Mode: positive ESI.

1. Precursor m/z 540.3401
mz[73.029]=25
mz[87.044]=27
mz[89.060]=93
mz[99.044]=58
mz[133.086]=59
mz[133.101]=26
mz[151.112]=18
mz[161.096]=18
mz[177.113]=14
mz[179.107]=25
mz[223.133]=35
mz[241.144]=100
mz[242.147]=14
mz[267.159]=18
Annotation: Small ions: 89.060 C4H9O2+, 87.044 C4H7O2+, 73.029 C3H5O2+. Ranked ion formulas (unconfirmed): C25H50NO11+ 0.08. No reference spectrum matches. RT 170 s.

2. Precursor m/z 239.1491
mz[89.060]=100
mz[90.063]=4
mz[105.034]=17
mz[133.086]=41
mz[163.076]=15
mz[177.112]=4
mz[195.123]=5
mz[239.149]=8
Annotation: Peaks explained: 195.123 C8H19O5+, 105.034 C7H5O+, 89.060 C4H9O2+. Likely pentaethylene glycol, OCCOCCOCCOCCOCCO or a close isomer (C10H22O6, [M+H]+). Likely class: Organooxygen compounds. RT 172 s.
Structure candidates for C10H22O6 [M+H]+, most likely first: pentaethylene glycol, OCCOCCOCCOCCOCCO: 46% | other: 54%

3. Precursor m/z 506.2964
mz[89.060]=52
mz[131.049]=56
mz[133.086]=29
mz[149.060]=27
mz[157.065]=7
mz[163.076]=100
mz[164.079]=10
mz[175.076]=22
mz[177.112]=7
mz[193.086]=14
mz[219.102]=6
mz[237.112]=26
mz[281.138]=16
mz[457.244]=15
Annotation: C24H44NO10+; most likely C24H40O10 as [M+NH4]+. No structure assigned. This scan alone may not settle the call. RT 172 s.

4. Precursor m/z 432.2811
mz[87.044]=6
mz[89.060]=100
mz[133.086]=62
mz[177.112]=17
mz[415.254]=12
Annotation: Precursor loses NH3 to 415.254. Fragment formulas: 415.254 C18H39O10+, 89.060 C4H9O2+. Likely Nonaethylene glycol, OCCOCCOCCOCCOCCOCCOCCOCCOCCO (C18H38O10, [M+NH4]+). Likely class: Organooxygen compounds. RT 174 s.
Structure candidates for C18H38O10 [M+NH4]+, most likely first: Nonaethylene glycol, OCCOCCOCCOCCOCCOCCOCCOCCOCCO: 88% | other: 12%

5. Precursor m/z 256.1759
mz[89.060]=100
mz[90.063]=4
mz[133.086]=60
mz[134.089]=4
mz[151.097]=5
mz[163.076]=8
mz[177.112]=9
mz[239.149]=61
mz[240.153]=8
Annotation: Precursor loses NH3 to 239.149. Assigned ions: 239.149 C10H23O6+, 151.097 C6H15O4+, 89.060 C4H9O2+. Likely pentaethylene glycol, OCCOCCOCCOCCOCCO (C10H22O6, [M+NH4]+). RT 174 s.
Structure candidates for C10H22O6 [M+NH4]+, most likely first: pentaethylene glycol, OCCOCCOCCOCCOCCO: 90% | other: 10%

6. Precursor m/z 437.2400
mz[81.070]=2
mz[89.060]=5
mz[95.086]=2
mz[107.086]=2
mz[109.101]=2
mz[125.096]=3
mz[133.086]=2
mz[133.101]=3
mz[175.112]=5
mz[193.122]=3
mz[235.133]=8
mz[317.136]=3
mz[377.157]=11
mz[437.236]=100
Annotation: Best ion formula, uncertain: C21H33N4O6+. This spectrum alone may not be enough to confirm it. RT 186 s.

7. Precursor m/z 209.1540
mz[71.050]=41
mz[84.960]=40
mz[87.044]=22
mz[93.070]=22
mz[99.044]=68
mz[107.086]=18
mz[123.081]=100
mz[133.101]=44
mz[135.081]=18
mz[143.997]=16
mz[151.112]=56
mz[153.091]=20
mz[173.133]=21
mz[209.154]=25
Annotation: Precursor loses 2 H2O to 173.133, C4H8 to 153.091. Fragment formulas: 151.112 C10H15O+, 123.081 C8H11O+, 99.044 C5H7O2+, 71.050 C4H7O+. C13H21O2+; most likely C13H20O2 as [M+H]+. No structure assigned. RT 186 s.
Structure candidates for C13H20O2 [M+H]+, most likely first: CC(=O)C=CC12OC1(C)CCCC2(C)C: 11% | 3,5,5-trimethyl-4-(3-oxobutyl)cyclohex-2-en-1-one, CC(=O)CCC1C(C)=CC(=O)CC1(C)C: 9% | other: 80%

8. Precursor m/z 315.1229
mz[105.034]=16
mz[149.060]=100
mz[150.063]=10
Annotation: Main product ions: 149.060 C9H9O2+, 105.034 C7H5O+. Likely Diethylene glycol dibenzoate, O=C(OCCOCCOC(=O)c1ccccc1)c1ccccc1 (C18H18O5, [M+H]+). RT 187 s.
Structure candidates for C18H18O5 [M+H]+, most likely first: Diethylene glycol dibenzoate, O=C(OCCOCCOC(=O)c1ccccc1)c1ccccc1: 84% | other: 16%

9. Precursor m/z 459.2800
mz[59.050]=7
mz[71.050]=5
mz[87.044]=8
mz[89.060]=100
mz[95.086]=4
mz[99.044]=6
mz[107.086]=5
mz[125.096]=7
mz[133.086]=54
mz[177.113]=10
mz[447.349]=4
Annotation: Fragments: 125.096 C8H13O+, 89.060 C4H9O2+, 87.044 C4H7O2+, 59.050 C3H7O+. Likely decaethylene glycol, OCCOCCOCCOCCOCCOCCOCCOCCOCCOCCO (C20H42O11, [M+H]+). Likely class: Organooxygen compounds. RT 188 s.
Structure candidates for C20H42O11 [M+H]+, most likely first: decaethylene glycol, OCCOCCOCCOCCOCCOCCOCCOCCOCCOCCO: 73% | other: 27%

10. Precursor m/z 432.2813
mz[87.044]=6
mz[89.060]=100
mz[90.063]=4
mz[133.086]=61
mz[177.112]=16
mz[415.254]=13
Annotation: Precursor loses NH3 to 415.254. Main product ions: 415.254 C18H39O10+, 89.060 C4H9O2+, 87.044 C4H7O2+. Likely Nonaethylene glycol, OCCOCCOCCOCCOCCOCCOCCOCCOCCO (C18H38O10, [M+NH4]+). RT 196 s.
Structure candidates for C18H38O10 [M+NH4]+, most likely first: Nonaethylene glycol, OCCOCCOCCOCCOCCOCCOCCOCCOCCO: 88% | other: 12%

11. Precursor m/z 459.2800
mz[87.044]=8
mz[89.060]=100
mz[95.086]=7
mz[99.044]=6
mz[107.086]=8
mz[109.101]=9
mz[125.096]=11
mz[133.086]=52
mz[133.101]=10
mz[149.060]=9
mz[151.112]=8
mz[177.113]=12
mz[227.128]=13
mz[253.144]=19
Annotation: Main product ions: 227.128 C12H19O4+, 149.060 C9H9O2+, 125.096 C8H13O+, 89.060 C4H9O2+. Likely decaethylene glycol, OCCOCCOCCOCCOCCOCCOCCOCCOCCOCCO (C20H42O11, [M+H]+). Likely class: Organooxygen compounds. RT 201 s.
Structure candidates for C20H42O11 [M+H]+, most likely first: decaethylene glycol, OCCOCCOCCOCCOCCOCCOCCOCCOCCOCCO: 82% | other: 18%

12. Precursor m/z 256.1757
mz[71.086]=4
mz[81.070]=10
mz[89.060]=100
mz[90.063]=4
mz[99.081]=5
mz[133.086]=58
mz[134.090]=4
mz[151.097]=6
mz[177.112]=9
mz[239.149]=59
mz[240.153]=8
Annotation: Precursor loses NH3 to 239.149. Main product ions: 239.149 C10H23O6+, 89.060 C4H9O2+. Likely pentaethylene glycol, OCCOCCOCCOCCOCCO (C10H22O6, [M+NH4]+). RT 203 s.
Structure candidates for C10H22O6 [M+NH4]+, most likely first: pentaethylene glycol, OCCOCCOCCOCCOCCO: 89% | other: 11%

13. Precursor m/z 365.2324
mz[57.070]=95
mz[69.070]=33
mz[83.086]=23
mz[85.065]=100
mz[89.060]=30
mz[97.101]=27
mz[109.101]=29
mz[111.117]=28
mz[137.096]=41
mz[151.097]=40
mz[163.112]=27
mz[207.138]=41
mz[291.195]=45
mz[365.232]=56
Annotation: Ion formula C21H33O5+; adduct and structure open. This scan alone may not settle the call. RT 208 s.

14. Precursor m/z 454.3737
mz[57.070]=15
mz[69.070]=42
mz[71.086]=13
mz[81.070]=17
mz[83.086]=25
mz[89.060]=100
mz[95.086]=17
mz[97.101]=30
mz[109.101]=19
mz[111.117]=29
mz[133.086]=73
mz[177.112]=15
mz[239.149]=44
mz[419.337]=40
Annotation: Precursor loses H2O + NH3 to 419.337. C23H52NO7+; most likely C23H48O7 as [M+NH4]+. No structure assigned. RT 208 s.

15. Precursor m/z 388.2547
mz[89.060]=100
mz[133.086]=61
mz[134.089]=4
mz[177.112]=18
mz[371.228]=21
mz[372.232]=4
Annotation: Precursor loses NH3 to 371.228. Assigned ions: 371.228 C16H35O9+, 89.060 C4H9O2+. Likely Octaethylene glycol, OCCOCCOCCOCCOCCOCCOCCOCCO (C16H34O9, [M+NH4]+). Likely class: Organooxygen compounds. RT 211 s.
Structure candidates for C16H34O9 [M+NH4]+, most likely first: Octaethylene glycol, OCCOCCOCCOCCOCCOCCOCCOCCO: 90% | other: 10%

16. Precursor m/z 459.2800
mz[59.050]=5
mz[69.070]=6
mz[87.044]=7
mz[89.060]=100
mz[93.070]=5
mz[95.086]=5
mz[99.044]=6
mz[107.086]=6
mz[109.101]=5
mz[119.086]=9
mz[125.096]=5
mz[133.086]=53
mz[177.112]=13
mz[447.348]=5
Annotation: Likely decaethylene glycol, OCCOCCOCCOCCOCCOCCOCCOCCOCCOCCO (C20H42O11, [M+H]+). Likely class: Organooxygen compounds. RT 212 s.
Structure candidates for C20H42O11 [M+H]+, most likely first: decaethylene glycol, OCCOCCOCCOCCOCCOCCOCCOCCOCCOCCO: 73% | other: 27%

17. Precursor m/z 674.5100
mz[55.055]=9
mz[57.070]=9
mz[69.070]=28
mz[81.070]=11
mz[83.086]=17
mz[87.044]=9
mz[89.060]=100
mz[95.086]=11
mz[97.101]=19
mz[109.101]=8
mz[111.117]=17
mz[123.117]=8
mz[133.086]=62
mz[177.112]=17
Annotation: Fragment formulas: 89.060 C4H9O2+, 69.070 C5H9+. [M+NH4]+ of C33H68O12; a weak lead is CCCCCCCCCCCOCCOCCOCCOCCOCCOCCOCCOCCOCCOCCOCCO or something close to it. RT 212 s.

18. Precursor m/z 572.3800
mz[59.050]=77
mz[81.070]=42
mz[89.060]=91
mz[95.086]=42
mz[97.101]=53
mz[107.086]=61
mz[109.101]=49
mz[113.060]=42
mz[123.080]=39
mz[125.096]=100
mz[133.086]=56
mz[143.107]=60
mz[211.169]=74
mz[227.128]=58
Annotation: C30H54NO9+; most likely C30H50O9 as [M+NH4]+. No structure assigned. This scan alone may not settle the call. RT 213 s.

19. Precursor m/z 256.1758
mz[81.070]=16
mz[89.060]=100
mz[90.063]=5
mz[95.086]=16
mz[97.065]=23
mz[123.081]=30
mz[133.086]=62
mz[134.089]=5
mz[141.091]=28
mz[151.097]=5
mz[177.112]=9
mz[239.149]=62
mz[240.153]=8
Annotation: Precursor loses NH3 to 239.149. Assigned ions: 239.149 C10H23O6+, 141.091 C8H13O2+, 123.081 C8H11O+, 97.065 C6H9O+, 95.086 C7H11+, 89.060 C4H9O2+. Likely pentaethylene glycol, OCCOCCOCCOCCOCCO (C10H22O6, [M+NH4]+). Likely class: Organooxygen compounds. RT 214 s.
Structure candidates for C10H22O6 [M+NH4]+, most likely first: pentaethylene glycol, OCCOCCOCCOCCOCCO: 86% | other: 14%

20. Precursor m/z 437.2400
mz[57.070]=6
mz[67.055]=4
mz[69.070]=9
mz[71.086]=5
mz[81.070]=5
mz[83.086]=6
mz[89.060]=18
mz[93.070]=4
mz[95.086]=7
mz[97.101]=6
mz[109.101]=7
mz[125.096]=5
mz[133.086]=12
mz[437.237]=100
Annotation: Small ions: 109.101 C8H13+, 97.101 C7H13+, 95.086 C7H11+, 89.060 C4H9O2+, 83.086 C6H11+, 81.070 C6H9+, 69.070 C5H9+, 57.070 C4H9+. Ranked ion formulas (unconfirmed): C20H37O10+ 0.22. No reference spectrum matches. RT 217 s.

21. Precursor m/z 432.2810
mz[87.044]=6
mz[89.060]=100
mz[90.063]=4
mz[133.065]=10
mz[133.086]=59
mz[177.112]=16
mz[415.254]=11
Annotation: Precursor loses NH3 to 415.254. Fragments: 415.254 C18H39O10+, 133.065 C9H9O+, 89.060 C4H9O2+, 87.044 C4H7O2+. Likely Nonaethylene glycol, OCCOCCOCCOCCOCCOCCOCCOCCOCCO (C18H38O10, [M+NH4]+). Likely class: Organooxygen compounds. RT 218 s.
Structure candidates for C18H38O10 [M+NH4]+, most likely first: Nonaethylene glycol, OCCOCCOCCOCCOCCOCCOCCOCCOCCO: 87% | other: 13%

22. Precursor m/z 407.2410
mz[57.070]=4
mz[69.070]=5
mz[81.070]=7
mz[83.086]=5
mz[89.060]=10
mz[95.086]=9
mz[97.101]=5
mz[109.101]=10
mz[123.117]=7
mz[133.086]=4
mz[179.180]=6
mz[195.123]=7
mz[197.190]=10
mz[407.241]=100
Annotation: Main product ions: 197.190 C13H25O+, 109.101 C8H13+. Best ion formula, uncertain: C21H36NaO6+. RT 218 s.

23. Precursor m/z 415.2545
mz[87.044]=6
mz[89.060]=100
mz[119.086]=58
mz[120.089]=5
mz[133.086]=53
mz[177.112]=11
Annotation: Peaks explained: 119.086 C9H11+, 89.060 C4H9O2+, 87.044 C4H7O2+. Likely Nonaethylene glycol, OCCOCCOCCOCCOCCOCCOCCOCCOCCO (C18H38O10, [M+H]+). Likely class: Organooxygen compounds. RT 223 s.
Structure candidates for C18H38O10 [M+H]+, most likely first: Nonaethylene glycol, OCCOCCOCCOCCOCCOCCOCCOCCOCCO: 70% | other: 30%

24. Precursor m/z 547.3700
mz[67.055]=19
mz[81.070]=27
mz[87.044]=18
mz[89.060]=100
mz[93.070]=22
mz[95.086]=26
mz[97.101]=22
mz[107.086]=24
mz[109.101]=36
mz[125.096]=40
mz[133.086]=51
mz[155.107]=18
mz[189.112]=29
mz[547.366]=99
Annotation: Small ions: 109.101 C8H13+, 107.086 C8H11+, 97.101 C7H13+, 95.086 C7H11+, 93.070 C7H9+, 89.060 C4H9O2+, 81.070 C6H9+, 67.055 C5H7+. Formula: undetermined. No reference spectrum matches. RT 228 s.

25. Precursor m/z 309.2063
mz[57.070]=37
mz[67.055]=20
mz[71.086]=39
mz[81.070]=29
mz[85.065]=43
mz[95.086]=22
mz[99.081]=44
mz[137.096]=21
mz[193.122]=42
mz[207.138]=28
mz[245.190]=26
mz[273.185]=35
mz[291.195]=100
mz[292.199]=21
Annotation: Precursor loses H2O to 291.195, 2 H2O to 273.185, CH2O2 + H2O to 245.190. Peaks explained: 291.195 C18H27O3+, 193.122 C12H17O2+, 99.081 C6H11O+, 85.065 C5H9O+, 71.086 C5H11+, 57.070 C4H9+. Tentatively the lipid FA 18:4;O2 (C18H28O4, [M+H]+). RT 228 s.

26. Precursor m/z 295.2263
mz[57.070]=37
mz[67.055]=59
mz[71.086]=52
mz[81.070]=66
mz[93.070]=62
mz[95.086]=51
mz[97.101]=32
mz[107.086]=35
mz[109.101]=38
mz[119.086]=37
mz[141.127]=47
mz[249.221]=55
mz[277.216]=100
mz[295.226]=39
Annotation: Precursor loses H2O to 277.216, CH2O2 to 249.221. Assigned ions: 277.216 C18H29O2+, 93.070 C7H9+, 81.070 C6H9+, 67.055 C5H7+. Tentatively the lipid FA 18:3;O (C18H30O3, [M+H]+). RT 229 s.

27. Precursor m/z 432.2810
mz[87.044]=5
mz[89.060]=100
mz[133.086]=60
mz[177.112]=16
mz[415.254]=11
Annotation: Precursor loses NH3 to 415.254. Peaks explained: 415.254 C18H39O10+, 89.060 C4H9O2+, 87.044 C4H7O2+. Likely Nonaethylene glycol, OCCOCCOCCOCCOCCOCCOCCOCCOCCO (C18H38O10, [M+NH4]+). Likely class: Organooxygen compounds. RT 229 s.
Structure candidates for C18H38O10 [M+NH4]+, most likely first: Nonaethylene glycol, OCCOCCOCCOCCOCCOCCOCCOCCOCCO: 88% | other: 12%

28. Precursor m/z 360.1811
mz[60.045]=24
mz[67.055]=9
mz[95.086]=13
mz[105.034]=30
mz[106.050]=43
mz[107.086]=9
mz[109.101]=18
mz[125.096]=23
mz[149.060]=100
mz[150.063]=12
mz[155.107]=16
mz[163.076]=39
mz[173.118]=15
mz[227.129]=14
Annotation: Main product ions: 163.076 C10H11O2+, 149.060 C9H9O2+, 106.050 C3H8NO3+, 105.034 C7H5O+. Best ion formula, uncertain: C20H26NO5+. RT 230 s.

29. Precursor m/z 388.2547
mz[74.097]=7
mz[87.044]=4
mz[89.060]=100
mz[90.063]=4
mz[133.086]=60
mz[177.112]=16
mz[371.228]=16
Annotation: Precursor loses NH3 to 371.228. Fragment formulas: 371.228 C16H35O9+, 89.060 C4H9O2+, 87.044 C4H7O2+. Likely Octaethylene glycol, OCCOCCOCCOCCOCCOCCOCCOCCO (C16H34O9, [M+NH4]+). RT 232 s.
Structure candidates for C16H34O9 [M+NH4]+, most likely first: Octaethylene glycol, OCCOCCOCCOCCOCCOCCOCCOCCO: 89% | other: 11%

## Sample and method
Sample origin: Homo sapiens
Mass spectrometer: Q Exactive
Extract: ethanol-water (9:1)
Method: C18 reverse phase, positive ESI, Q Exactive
Material: feces
Repository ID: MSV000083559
